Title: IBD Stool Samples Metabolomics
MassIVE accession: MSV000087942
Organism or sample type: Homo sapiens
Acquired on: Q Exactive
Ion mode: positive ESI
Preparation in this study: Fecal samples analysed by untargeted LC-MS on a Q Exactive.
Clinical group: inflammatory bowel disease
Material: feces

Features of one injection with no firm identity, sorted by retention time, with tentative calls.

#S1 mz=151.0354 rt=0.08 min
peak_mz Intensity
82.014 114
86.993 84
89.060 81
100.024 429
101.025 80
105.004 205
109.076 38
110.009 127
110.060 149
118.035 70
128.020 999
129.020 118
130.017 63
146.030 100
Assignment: Probably not a sample metabolite as such: magnesium adduct ion, MgC5H7N2O2+.

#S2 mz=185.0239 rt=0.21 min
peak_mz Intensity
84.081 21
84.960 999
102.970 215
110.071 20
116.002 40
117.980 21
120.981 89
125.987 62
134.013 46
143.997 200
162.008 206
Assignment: Probably not a sample metabolite as such: calcium adduct ion, CaC5H9N2O3+.

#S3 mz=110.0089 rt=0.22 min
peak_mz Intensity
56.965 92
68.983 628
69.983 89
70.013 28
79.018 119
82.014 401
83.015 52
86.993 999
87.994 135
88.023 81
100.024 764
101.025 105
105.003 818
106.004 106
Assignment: Probably not a sample metabolite as such: magnesium adduct ion, MgC3H4NO2+.

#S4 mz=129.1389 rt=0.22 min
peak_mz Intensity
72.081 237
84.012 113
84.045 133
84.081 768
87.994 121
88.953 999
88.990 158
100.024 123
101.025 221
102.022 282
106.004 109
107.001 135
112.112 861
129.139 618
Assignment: C7H17N2+; most likely C7H16N2 as [M+H]+. No structure assigned.

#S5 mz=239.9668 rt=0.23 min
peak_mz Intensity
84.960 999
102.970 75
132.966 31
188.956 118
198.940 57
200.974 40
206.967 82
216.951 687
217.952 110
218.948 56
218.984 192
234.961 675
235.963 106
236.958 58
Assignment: Likely inorganic or metal-containing ion.

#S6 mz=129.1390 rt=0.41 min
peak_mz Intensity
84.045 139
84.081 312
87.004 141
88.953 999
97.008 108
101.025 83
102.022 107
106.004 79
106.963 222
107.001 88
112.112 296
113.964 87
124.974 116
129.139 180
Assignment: C7H17N2+; most likely C7H16N2 as [M+H]+. No structure assigned. Some main peaks are unassigned, so the spectrum may be mixed.

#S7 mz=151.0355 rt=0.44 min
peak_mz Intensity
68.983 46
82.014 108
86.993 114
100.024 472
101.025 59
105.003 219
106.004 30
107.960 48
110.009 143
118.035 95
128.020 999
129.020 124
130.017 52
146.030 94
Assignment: Probably not a sample metabolite as such: magnesium adduct ion, MgC5H7N2O2+.

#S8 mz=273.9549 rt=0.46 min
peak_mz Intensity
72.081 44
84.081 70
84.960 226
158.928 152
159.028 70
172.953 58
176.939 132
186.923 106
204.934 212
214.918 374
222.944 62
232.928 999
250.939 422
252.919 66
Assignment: Likely inorganic or metal-containing ion.

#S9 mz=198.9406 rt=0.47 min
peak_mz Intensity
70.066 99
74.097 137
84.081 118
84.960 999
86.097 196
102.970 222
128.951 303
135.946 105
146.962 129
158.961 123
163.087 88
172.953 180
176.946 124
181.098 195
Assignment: Likely inorganic or metal-containing ion. This scan alone may not settle the call.

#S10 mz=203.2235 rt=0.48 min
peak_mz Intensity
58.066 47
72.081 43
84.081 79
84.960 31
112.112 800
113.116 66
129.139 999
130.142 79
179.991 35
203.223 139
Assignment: C10H27N4+; most likely C10H26N4 as [M+H]+. No structure assigned. Likely class: Organonitrogen compounds.
Structure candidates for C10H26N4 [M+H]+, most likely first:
Spermine, NCCCNCCCCNCCCN 30%
something else 70%
Fragment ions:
58.066 = C3H8N+
72.081 = C4H10N+
84.081 = C5H10N+
129.139 = C7H17N2+ (loss of C3H10N2)
203.223 = C10H27N4+ (precursor)

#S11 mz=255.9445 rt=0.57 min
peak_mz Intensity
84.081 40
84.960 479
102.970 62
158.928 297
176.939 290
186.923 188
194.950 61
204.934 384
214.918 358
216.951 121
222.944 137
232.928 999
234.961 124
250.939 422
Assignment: Likely inorganic or metal-containing ion.

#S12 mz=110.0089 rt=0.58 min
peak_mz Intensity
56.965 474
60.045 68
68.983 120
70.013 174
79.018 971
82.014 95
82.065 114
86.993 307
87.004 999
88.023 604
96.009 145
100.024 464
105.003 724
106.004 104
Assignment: Probably not a sample metabolite as such: magnesium adduct ion, MgC3H4NO2+.

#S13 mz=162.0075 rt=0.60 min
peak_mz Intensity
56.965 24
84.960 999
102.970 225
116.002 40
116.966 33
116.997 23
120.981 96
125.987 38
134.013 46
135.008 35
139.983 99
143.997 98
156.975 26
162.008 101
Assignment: Likely metal adduct ion.

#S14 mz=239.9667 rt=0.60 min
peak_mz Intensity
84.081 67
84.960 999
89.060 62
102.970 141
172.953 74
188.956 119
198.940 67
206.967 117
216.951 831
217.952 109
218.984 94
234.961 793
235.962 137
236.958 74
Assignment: Likely inorganic or metal-containing ion.

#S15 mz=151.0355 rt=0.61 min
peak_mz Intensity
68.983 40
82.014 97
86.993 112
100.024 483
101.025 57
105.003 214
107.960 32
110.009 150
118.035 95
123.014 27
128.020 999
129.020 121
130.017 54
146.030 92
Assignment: Probably not a sample metabolite as such: magnesium adduct ion, MgC5H7N2O2+.
